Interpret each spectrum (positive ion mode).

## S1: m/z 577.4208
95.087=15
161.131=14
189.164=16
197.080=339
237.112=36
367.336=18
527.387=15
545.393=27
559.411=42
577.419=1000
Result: Neutral losses: H2O to 559.411. Tentative formulas, best first: C38H57O4+ (81% of fragment height). Assuming C38H57O4+: peaks explained: 559.411 C38H55O3+, 237.112 C13H17O4+, 197.080 C10H13O4+. RT 9.4 min.

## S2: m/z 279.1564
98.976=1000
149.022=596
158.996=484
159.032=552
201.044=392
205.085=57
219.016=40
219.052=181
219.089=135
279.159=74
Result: Likely calcium adduct ion: CaC10H27N2O4+. Confidence 0.73. RT 8.7 min.

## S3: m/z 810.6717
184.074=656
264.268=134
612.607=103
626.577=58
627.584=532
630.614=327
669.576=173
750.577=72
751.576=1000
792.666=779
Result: Neutral losses: H2O to 792.666, C6H12O6 to 630.614. RT 7.7 min.

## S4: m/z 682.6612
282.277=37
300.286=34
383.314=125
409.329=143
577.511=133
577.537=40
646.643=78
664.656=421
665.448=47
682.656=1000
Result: Neutral losses: H2O to 664.656, 2 H2O to 646.643. RT 8.9 min.

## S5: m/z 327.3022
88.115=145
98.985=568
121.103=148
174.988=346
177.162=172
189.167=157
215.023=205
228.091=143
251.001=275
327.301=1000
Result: Tentative composition C24H39+. RT 9.5 min.

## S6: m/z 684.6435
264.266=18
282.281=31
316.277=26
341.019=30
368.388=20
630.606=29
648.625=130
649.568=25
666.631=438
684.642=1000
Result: Neutral losses: 2 H2O to 648.625. Tentative composition C42H86NO5+. A better scan would help confirm this. RT 8.5 min.

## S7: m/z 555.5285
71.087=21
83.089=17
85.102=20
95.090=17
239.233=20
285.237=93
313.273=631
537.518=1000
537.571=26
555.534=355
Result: Neutral losses: H2O to 537.518. Tentative composition C35H71O4+. This ion alone may not settle the call. RT 8.4 min.

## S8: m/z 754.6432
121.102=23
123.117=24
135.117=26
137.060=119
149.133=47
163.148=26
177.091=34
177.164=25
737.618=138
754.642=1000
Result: Neutral losses: NH3 to 737.618. Main product ions: 737.618 C52H81O2+, 177.091 C11H13O2+, 163.148 C12H19+, 149.133 C11H17+, 137.060 C8H9O2+, 135.117 C10H15+. Ion C52H84NO2+, likely [M+NH4]+ of C52H80O2; structure open. Confidence 0.83. RT 9.1 min.
Ranked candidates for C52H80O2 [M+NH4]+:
- 2-methoxy-6-(all-trans-nonaprenyl)phenol, COc1cccc(CC=C(C)CCC=C(C)CCC=C(C)CCC=C(C)CCC=C(C)CCC=C(C)CCC=C(C)CCC=C(C)CCC=C(C)C)c1O, p=0.29
- 2-methyl-6-all-trans-nonaprenyl-1,4-benzoquinone, CC(C)=CCCC(C)=CCCC(C)=CCCC(C)=CCCC(C)=CCCC(C)=CCCC(C)=CCCC(C)=CCCC(C)=CCc1cc(O)cc(C)c1O, p=0.15
- something else, p=0.56

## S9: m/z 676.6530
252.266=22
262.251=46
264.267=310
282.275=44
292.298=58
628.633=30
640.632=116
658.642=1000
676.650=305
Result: Neutral losses: H2O to 658.642, 2 H2O to 640.632. Composition C44H86NO3+; not identified further. A better scan would help confirm this. RT 8.9 min.

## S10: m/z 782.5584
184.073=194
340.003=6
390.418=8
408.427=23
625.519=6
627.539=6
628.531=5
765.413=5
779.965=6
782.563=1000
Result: Ion C44H81NO8P+, likely [M+H]+ of C44H80NO8P; structure open. Confidence 0.72. RT 9.1 min.

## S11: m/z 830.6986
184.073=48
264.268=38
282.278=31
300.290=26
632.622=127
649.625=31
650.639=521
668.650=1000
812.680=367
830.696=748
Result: Neutral losses: C6H10O5 to 668.650, C6H12O6 to 650.639. RT 8.2 min.

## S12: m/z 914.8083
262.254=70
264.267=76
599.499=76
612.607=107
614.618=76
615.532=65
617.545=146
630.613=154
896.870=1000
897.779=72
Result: Fragment formulas: 630.613 C42H80NO2+, 617.545 C40H73O4+, 614.618 C42H80NO+, 612.607 C42H78NO+, 599.499 C39H67O4+, 264.267 C18H34N+. Composition C58H108NO6+; not identified further. RT 10.6 min.

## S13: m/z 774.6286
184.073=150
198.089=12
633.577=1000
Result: [M+H]+ of PC O-36:1, C44H88NO7P. A better scan would help confirm this. Confidence 0.91. RT 7.9 min.

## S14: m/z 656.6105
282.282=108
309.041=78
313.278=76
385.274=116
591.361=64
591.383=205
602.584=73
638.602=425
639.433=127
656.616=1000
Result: Neutral losses: H2O to 638.602, 3 H2O to 602.584. Composition C40H82NO5+; not identified further. A better scan would help confirm this. RT 8.0 min.

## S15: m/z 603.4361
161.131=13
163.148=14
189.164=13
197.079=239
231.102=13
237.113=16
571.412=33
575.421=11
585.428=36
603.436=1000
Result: Neutral losses: H2O to 585.428, CH4O to 571.412. By mass alone: 163.148 C12H19+. RT 9.4 min.

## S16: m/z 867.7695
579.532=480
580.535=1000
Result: Composition C55H104NaO5+; not identified further. This ion alone may not settle the call. RT 11.0 min.

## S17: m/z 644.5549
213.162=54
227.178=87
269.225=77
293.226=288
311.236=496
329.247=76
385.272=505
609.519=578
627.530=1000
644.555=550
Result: Neutral losses: NH3 to 627.530, H2O + NH3 to 609.519. Peaks explained: 627.530 C41H71O4+, 609.519 C41H69O3+. Tentative composition C41H74NO4+. RT 7.9 min.

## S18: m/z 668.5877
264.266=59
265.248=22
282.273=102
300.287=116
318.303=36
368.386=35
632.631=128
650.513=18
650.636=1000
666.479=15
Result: Composition C42H79NNaO3+; not identified further. This ion alone may not settle the call. RT 8.1 min.

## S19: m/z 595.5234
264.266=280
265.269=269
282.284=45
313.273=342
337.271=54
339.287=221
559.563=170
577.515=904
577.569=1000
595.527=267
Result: Neutral losses: H2O to 577.515. Main product ions: 577.515 C37H69O4+, 313.273 C19H37O3+. Composition C37H71O5+; not identified further. RT 8.0 min.

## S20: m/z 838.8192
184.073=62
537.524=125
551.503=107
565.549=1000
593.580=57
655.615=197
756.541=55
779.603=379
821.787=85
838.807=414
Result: Assigned ions: 821.787 C53H105O5+, 537.524 C35H69O3+. Composition C53H108NO5+; not identified further. RT 11.2 min.

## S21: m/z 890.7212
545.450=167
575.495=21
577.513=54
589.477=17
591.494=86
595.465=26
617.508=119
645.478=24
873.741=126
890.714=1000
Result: Assigned ions: 617.508 C39H69O5+, 591.494 C37H67O5+. Composition C57H96NO6+; not identified further. Confidence 0.96. RT 9.6 min.

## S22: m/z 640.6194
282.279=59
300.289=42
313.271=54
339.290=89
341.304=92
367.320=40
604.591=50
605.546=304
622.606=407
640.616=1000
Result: Composition C40H82NO4+; not identified further. RT 8.2 min.

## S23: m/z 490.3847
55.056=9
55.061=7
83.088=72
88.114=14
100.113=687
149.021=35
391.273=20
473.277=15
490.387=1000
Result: Tentative composition C30H52NO4+. Confidence 0.87. RT 9.7 min.

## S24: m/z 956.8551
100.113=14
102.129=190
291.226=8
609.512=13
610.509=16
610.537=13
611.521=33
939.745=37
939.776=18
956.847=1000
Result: By mass alone: 102.129 C6H16N+, 100.113 C6H14N+. RT 10.2 min.

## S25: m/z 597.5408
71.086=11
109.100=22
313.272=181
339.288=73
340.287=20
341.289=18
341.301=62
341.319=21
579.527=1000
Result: Composition C37H73O5+; not identified further. This ion alone may not settle the call. RT 8.4 min.

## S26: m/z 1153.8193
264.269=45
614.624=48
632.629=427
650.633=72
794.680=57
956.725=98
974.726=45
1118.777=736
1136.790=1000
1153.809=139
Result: Assigned ions: 956.725 C50H102NO15+, 794.680 C48H92NO7+. Composition C60H117N2O18+; not identified further. RT 8.0 min.

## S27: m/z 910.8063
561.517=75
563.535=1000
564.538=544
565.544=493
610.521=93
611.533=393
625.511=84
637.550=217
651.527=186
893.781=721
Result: Neutral losses: NH3 to 893.781. Tentative composition C59H106NO5+. What was isolated is the M+2 isotope of that ion. Confidence 0.72. RT 10.7 min.

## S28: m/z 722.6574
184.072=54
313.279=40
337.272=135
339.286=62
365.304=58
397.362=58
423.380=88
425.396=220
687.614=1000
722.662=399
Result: Main product ions: 425.396 C27H53O3+, 337.272 C21H37O3+. Composition C45H88NO5+; not identified further. RT 9.3 min.

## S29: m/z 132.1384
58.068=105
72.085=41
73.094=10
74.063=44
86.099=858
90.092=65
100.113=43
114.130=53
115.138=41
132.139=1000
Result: Tentative composition C7H18NO+. A better scan would help confirm this. RT 9.7 min.

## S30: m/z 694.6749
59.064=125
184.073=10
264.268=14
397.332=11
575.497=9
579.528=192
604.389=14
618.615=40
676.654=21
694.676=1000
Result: Reads as inorganic or metal-containing ion. Confidence 0.80. RT 8.7 min.

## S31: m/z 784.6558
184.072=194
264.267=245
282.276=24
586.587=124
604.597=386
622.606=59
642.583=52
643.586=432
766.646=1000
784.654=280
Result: Neutral losses: H2O to 766.646, C6H12O6 to 604.597. Composition C46H90NO8+; not identified further. Confidence 1.00. RT 7.8 min.

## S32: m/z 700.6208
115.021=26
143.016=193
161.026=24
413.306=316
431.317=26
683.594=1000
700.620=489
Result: Neutral losses: NH3 to 683.594. Assigned ions: 683.594 C42H83O4S+, 143.016 C6H7O2S+. [M+NH4]+ of C42H82O4S; a weak lead is octadecyl 3-(3-octadecoxy-3-oxopropyl)sulfanylpropanoate, CCCCCCCCCCCCCCCCCCOC(=O)CCSCCC(=O)OCCCCCCCCCCCCCCCCCC or something close to it. Confidence 0.52. RT 9.9 min.
Ranked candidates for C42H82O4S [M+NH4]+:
- octadecyl 3-(3-octadecoxy-3-oxopropyl)sulfanylpropanoate, CCCCCCCCCCCCCCCCCCOC(=O)CCSCCC(=O)OCCCCCCCCCCCCCCCCCC, p=0.52
- CC(C)CCCCCCCCCCCCCCCOC(=O)CCSCCC(=O)OCCCCCCCCCCCCCCCC(C)C, p=0.11
- something else, p=0.37

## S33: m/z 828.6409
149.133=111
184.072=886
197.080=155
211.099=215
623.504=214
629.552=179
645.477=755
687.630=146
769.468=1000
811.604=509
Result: Neutral losses: C2H8NO4P to 687.630. Main product ions: 687.630 C45H83O4+, 629.552 C41H73O4+, 623.504 C34H72O7P+, 197.080 C10H13O4+, 149.133 C11H17+. Tentative composition C47H91NO8P+. Confidence 0.66. RT 9.4 min.

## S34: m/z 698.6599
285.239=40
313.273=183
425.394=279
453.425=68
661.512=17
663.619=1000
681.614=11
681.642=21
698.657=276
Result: Fragments: 453.425 C29H57O3+, 313.273 C19H37O3+. Composition C43H88NO5+; not identified further. RT 9.6 min.

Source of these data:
Organism: Mus musculus
Health: control
Material: kidney
Enos background: +/+
Genotype: db/m
Study: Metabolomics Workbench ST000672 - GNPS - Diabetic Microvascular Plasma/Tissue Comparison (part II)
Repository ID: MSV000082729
